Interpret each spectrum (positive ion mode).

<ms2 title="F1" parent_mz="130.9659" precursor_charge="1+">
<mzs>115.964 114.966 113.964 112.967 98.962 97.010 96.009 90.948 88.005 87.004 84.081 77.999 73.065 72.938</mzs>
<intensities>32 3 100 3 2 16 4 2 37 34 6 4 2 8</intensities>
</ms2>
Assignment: Reads as iron adduct ion (FeC2H5NO2+). This scan alone may not settle the call. Eluted at 860 s.

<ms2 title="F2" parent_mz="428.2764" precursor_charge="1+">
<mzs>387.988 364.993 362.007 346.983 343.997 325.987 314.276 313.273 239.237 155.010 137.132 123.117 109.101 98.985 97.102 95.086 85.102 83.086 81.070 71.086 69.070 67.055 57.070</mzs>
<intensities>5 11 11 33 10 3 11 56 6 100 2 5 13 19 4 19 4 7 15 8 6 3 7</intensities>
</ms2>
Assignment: Fragments: 155.010 C3H8O5P+, 95.086 C7H11+. A weak lead: LPA 16:0, C19H39O7P, [M+NH4]+. Eluted at 860 s.

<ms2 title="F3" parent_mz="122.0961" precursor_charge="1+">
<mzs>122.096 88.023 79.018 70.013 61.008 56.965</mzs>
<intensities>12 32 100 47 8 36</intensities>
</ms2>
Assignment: Best ion formula, uncertain: C8H12N+. The call may need more than this one scan. Some main peaks are unassigned, so the spectrum may be mixed. Eluted at 860 s.

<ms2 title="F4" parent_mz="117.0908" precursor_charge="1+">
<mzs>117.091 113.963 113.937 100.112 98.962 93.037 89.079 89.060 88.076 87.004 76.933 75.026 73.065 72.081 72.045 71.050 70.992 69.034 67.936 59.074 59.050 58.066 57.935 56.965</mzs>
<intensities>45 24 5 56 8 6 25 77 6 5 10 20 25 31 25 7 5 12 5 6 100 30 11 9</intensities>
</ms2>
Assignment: Losses from the precursor: C2H4 to 89.060. Fragments: 89.060 C4H9O2+, 73.065 C4H9O+, 59.050 C3H7O+. Best ion formula, uncertain: C6H13O2+. May be an in-source fragment. Eluted at 861 s.

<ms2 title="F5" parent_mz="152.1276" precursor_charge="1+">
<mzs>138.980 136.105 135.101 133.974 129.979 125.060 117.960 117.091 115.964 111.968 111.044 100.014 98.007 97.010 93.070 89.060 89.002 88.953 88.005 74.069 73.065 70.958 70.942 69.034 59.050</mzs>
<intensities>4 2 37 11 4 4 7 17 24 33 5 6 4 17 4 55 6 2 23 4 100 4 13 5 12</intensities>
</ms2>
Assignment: Losses from the precursor: NH3 to 135.101, H2O + NH3 to 117.091. Assigned ions: 135.101 C6H15O3+, 117.091 C6H13O2+, 89.060 C4H9O2+, 73.065 C4H9O+, 69.034 C4H5O+, 59.050 C3H7O+. Tentatively 2-(2-Ethoxyethoxy)ethanol, CCOCCOCCO (C6H14O3, [M+NH4]+). Eluted at 859 s.
Possible structures for C6H14O3 [M+NH4]+ (probability): 2-(2-Ethoxyethoxy)ethanol, CCOCCOCCO, p=0.64 | other, p=0.36

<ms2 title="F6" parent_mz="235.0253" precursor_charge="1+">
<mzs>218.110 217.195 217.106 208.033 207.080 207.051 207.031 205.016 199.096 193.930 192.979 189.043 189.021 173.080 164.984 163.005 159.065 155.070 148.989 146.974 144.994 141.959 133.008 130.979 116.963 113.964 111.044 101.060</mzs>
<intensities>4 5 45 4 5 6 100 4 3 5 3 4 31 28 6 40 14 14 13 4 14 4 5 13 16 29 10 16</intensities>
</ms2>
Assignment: Reads as iron adduct ion (FeC7H15O5+). Eluted at 861 s.

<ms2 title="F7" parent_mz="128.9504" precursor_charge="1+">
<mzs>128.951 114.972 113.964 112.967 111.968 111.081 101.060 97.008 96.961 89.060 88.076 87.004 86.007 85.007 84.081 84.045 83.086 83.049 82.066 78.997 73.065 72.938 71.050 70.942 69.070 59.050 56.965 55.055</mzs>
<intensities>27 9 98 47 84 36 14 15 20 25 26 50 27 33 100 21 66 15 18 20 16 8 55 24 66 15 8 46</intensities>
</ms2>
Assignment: No annotation. Eluted at 860 s.

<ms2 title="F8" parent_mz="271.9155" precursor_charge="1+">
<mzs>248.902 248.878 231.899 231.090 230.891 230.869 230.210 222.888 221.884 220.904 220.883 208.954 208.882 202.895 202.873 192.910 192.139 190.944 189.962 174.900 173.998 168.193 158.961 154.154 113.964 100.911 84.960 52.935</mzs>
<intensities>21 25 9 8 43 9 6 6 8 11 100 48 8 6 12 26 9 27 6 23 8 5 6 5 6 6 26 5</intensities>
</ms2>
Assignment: Likely inorganic or metal-containing ion. Eluted at 860 s.

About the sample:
The study covers: Bacteria, Fungi
Acquired on: Q Exactive Plus
Study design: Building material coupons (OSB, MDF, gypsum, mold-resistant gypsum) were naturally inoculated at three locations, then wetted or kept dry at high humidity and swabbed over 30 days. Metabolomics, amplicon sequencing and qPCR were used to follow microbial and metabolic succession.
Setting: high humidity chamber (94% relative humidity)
Material: building material coupon swab
Project: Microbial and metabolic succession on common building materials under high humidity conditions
Tags: metabolomics, built environment
